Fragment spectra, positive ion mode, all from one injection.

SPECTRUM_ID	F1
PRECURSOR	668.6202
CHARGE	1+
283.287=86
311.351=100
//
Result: Tentative composition C41H82NO5+. This scan alone may not settle the call. tR 1425 s.

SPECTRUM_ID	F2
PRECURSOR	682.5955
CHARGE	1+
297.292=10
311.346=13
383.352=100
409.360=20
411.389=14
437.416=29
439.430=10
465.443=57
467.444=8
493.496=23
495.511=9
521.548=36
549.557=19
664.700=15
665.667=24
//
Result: Tentative composition C41H80NO6+. tR 1479 s.

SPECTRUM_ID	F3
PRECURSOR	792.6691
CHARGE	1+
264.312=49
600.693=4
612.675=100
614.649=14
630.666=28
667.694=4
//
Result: Composition C48H90NO7+; not identified further. This scan alone may not settle the call. tR 1410 s.

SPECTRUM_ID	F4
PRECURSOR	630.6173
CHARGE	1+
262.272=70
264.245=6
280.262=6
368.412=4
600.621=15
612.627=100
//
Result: Composition C42H80NO2+; not identified further. This scan alone may not settle the call. Much of the strong signal is not assigned to this ion. tR 1480 s.

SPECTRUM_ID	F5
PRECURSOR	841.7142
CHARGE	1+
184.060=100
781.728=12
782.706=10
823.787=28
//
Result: Tentative composition C49H98N2O6P+. This scan alone may not settle the call. tR 1451 s.

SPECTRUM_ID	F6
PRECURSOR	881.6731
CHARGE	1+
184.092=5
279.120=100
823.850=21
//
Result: Tentative composition C50H94N2O8P+. tR 1432 s.

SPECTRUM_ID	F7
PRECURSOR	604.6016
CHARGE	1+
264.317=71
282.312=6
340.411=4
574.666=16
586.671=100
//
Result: Tentative composition C40H78NO2+. This scan alone may not settle the call. Much of the strong signal is not assigned to this ion. tR 1473 s.

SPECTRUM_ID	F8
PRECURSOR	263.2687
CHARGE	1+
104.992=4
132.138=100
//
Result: Tentative composition C14H35N2O2+. Estimated probability 0.74. tR 1514 s.
Peaks: m/z 132.138 C7H18NO+

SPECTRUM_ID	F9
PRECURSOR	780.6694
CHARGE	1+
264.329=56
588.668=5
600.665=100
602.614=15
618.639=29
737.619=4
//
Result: Composition C47H90NO7+; not identified further. This scan alone may not settle the call. tR 1442 s.

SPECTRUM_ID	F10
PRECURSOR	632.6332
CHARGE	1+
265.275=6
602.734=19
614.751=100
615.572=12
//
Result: Reads as inorganic or metal-containing ion. This scan alone may not settle the call. Estimated probability 0.78. tR 1519 s.

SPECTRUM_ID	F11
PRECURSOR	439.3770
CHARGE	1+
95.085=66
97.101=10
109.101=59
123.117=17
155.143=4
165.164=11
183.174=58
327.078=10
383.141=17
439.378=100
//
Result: Tentative composition C27H51O4+. Likely class: Glycerolipids. Estimated probability 0.80. tR 1465 s.
Peaks: m/z 95.085 C7H11+ | m/z 97.101 C7H13+ | m/z 109.101 C8H13+ | m/z 123.117 C9H15+ | m/z 155.143 C10H19O+ | m/z 165.164 C12H21+ | m/z 183.174 C12H23O+ | m/z 439.378 precursor

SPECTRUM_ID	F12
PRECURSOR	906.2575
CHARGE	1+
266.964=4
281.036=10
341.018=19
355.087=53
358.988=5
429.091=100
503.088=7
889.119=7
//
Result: Reads as siloxane background ion. Estimated probability 0.95. tR 1451 s.

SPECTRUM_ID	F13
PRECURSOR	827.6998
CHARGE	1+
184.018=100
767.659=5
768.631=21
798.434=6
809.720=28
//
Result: Tentative composition C48H96N2O6P+. This scan alone may not settle the call. tR 1420 s.

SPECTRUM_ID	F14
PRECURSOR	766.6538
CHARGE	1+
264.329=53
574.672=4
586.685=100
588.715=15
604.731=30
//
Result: Composition C46H88NO7+; not identified further. This scan alone may not settle the call. Much of the strong signal is not assigned to this ion. tR 1415 s.

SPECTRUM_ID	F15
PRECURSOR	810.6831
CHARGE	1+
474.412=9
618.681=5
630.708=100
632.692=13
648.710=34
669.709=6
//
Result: Composition C48H92NO8+; not identified further. This scan alone may not settle the call. tR 1455 s.

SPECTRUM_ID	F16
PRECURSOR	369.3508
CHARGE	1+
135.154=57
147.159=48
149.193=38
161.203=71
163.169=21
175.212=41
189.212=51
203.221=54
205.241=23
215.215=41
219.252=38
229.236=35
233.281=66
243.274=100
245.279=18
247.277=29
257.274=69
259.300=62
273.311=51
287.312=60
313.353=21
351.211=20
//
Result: Composition C27H45+; not identified further. This scan alone may not settle the call. Much of the strong signal is not assigned to this ion. tR 1527 s.

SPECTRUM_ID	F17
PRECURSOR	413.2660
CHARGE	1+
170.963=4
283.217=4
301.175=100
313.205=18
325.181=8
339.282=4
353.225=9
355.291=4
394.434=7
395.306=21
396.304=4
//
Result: Tentative composition C24H38NaO4+. This scan alone may not settle the call. tR 1521 s.

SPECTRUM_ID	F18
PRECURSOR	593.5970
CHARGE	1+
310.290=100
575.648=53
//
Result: Tentative composition C38H77N2O2+. This scan alone may not settle the call. Much of the strong signal is not assigned to this ion. tR 1439 s.

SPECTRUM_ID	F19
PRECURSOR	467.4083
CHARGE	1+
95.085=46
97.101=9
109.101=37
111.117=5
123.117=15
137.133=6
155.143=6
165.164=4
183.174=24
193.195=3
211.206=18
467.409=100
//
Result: Tentative composition C29H55O4+. Likely class: Glycerolipids. Estimated probability 0.66. tR 1516 s.
Peaks: m/z 95.085 C7H11+ | m/z 97.101 C7H13+ | m/z 109.101 C8H13+ | m/z 111.117 C8H15+ | m/z 123.117 C9H15+ | m/z 137.133 C10H17+ | m/z 155.143 C10H19O+ | m/z 165.164 C12H21+ | m/z 183.174 C12H23O+ | m/z 193.195 C14H25+ | m/z 211.206 C14H27O+ | m/z 467.409 precursor

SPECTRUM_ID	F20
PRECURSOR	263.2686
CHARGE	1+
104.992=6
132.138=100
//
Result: Tentative composition C14H35N2O2+. Estimated probability 0.74. tR 1476 s.
Peaks: m/z 132.138 C7H18NO+

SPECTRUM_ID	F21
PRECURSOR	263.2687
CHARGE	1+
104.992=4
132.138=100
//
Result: Tentative composition C14H35N2O2+. Estimated probability 0.74. tR 1488 s.
Peaks: m/z 132.138 C7H18NO+

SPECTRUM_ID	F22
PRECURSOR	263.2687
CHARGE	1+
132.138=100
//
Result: Tentative composition C14H35N2O2+. Estimated probability 0.74. tR 1530 s.
Peaks: m/z 132.138 C7H18NO+

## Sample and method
MS platform: LTQ Velos ETD
This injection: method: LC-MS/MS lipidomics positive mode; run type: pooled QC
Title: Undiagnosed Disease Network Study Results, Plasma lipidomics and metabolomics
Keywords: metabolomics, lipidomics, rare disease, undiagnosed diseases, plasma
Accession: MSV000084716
